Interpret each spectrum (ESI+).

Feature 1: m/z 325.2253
**low abundance** 147.931, 227.016, 295.120, 280.168 [C19H22NO+ loss of C2H7N], 232.188, 267.164, 95.086, 147.111, 179.959, 195.105
**less abundant** 196.109 [C14H14N+ loss of C7H15NO], 109.103, 285.096, 214.929, 239.129, 121.033, 181.085, 255.073, 196.946, 222.119, 156.069, 244.916, 179.066, 165.076, 226.106, 224.149, 107.053, 182.104, 167.069, 187.020, 224.188, 277.115, 303.951
**abundant** 224.106 [C15H14NO+ loss of C6H15N], 194.097 [C14H12N+ loss of C7H17NO], 225.106
Interpretation: Tentative composition C21H29N2O+. This scan alone may not settle the call. Estimated probability 0.80. Retention time: 280 s.

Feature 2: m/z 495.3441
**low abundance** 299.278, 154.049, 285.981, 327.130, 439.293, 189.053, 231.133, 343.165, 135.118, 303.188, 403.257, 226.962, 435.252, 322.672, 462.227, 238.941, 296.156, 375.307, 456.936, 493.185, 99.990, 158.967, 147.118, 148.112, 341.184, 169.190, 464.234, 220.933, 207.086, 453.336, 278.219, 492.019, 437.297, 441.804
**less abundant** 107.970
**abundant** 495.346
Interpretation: Tentative composition C30H48NaO4+. Another ion of the same compound would help confirm this. Retention time: 423 s.

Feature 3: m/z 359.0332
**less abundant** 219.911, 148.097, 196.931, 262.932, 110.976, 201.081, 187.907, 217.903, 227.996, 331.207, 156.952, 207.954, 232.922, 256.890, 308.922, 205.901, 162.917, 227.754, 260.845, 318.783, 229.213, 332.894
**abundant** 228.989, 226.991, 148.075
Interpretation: Tentative composition C12H16BrN4O4+. This scan alone may not settle the call. Some main peaks are unassigned, so the spectrum may be mixed. Retention time: 153 s.

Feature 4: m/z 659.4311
**less abundant** 149.093, 147.079 [C10H11O+], 171.116 [C13H15+], 161.094 [C11H13O+], 133.100 [C10H13+], 261.166, 107.087, 235.145 [C18H19+], 173.132 [C13H17+], 213.126 [C15H17O+], 147.117 [C11H15+], 183.114, 197.136, 187.146 [C14H19+], 329.232 [C18H33O5+], 169.098, 201.123, 263.177 [C20H23+], 157.103, 199.147 [C15H19+], 277.194 [C21H25+], 215.143 [C15H19O+], 125.093, 251.182 [C12H27O5+], 194.109, 127.110 [C8H15O+], 196.119, 249.162 [C19H21+], 411.266 [C30H35O+], 212.114, 173.093, 110.103, 191.108 [C12H15O2+], 211.147 [C16H19+]
**abundant** 109.101 [C8H13+], 185.131 [C14H17+]
Interpretation: [M+H]+ of C42H58O6; best candidate, uncertain: Fucoxanthin, CC(=O)OC1CC(C)(C)C(=C=CC(C)=CC=CC(C)=CC=CC=C(C)C=CC=C(C)C(=O)CC23OC2(C)CC(O)CC3(C)C)C(C)(O)C1. Class: Prenol lipids. Estimated probability 0.61. Retention time: 475 s.
Possible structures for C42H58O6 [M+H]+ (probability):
0.61 Fucoxanthin, CC(=O)OC1CC(C)(C)C(=C=CC(C)=CC=CC(C)=CC=CC=C(C)C=CC=C(C)C(=O)CC23OC2(C)CC(O)CC3(C)C)C(C)(O)C1
0.04 CC(=O)OC1CC(O)C(=C=C(C)C(C)=CC=CC(C)=CC=CC=C(C)C=CC=C(C)C(=O)CC23OC2(C)CC(O)CC3(C)C)C(C)(C)C1
0.35 other

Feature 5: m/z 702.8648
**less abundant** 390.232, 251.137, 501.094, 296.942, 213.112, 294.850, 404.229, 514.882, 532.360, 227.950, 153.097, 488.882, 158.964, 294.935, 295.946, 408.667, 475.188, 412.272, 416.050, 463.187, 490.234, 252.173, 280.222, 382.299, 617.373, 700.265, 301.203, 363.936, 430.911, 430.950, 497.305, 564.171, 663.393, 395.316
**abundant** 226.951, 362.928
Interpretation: Reads as salt cluster ion (C7H14O21P2Na9+). This scan alone may not settle the call. Estimated probability 0.72. Retention time: 532 s.

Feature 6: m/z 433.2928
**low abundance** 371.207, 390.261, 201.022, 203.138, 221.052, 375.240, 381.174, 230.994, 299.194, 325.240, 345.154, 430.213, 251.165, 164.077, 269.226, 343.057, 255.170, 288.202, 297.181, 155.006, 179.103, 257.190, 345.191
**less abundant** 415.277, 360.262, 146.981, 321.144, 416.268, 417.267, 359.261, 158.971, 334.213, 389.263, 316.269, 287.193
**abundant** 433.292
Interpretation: Tentative composition C24H42NaO5+. Possibly formed in the source. Retention time: 376 s.

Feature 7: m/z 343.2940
**low abundance** 257.123
**less abundant** 192.146, 241.227 [C14H29N2O+ loss of C5H10O2], 232.925, 98.975, 132.090, 192.039, 194.932, 215.147, 253.178, 242.935, 259.023, 267.112, 213.164, 159.119, 205.117, 163.108 [C6H15N2O3+ loss of C13H24], 121.099 [C9H13+], 139.072, 147.080 [C10H11O+ loss of C9H28N2O2], 129.073, 139.000, 185.141, 197.124, 311.186, 101.119, 305.135, 242.235, 282.167, 314.213, 197.021, 188.916, 243.038
**abundant** 240.230 [C15H30NO+ loss of C4H9NO2]
Interpretation: Tentative composition C19H39N2O3+. Estimated probability 0.90. Retention time: 305 s.

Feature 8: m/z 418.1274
**less abundant** 211.075 [C14H11O2+], 190.050 [C10H8NO3+], 239.088, 268.063, 284.090 [C16H14NO4+ loss of C8H6O2], 268.092, 212.080, 252.097, 184.081, 228.104, 107.048 [C7H7O+], 256.095 [C15H14NO3+ loss of C9H6O3], 250.083 [C16H12NO2+ loss of C8H8O4], 224.084, 257.823, 300.912, 191.053, 269.072, 240.908, 275.002, 183.078 [C13H11O+], 285.086, 123.045 [C7H7O2+], 139.072, 91.865, 192.991, 262.120, 283.111, 135.113
**abundant** 266.079 [C16H12NO3+ loss of C8H8O3], 267.086, 238.086 [C15H12NO2+ loss of C9H8O4], 251.094, 162.055 [C9H8NO2+], 282.108, 121.028 [C7H5O2+]
Interpretation: C24H20NO6+; most likely C24H19NO6 as [M+H]+. No structure assigned. Estimated probability 0.75. Retention time: 258 s.
Possible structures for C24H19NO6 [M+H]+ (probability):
0.45 O=C(Cc1ccc(O)cc1)N1C(=O)C(c2ccc(O)cc2)=C(c2ccc(O)cc2)C1O
0.55 other

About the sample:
Study organism: Scleractinia
Instrument: maXis
Preparation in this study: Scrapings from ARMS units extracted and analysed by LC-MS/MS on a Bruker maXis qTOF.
Sample: material: ARMS unit scrapings; method: maXis qTOF LC-MS; setting: coral reef with pH gradient, Papua New Guinea
Data set: Papua New Guinea pH gradient ARMS
Accession: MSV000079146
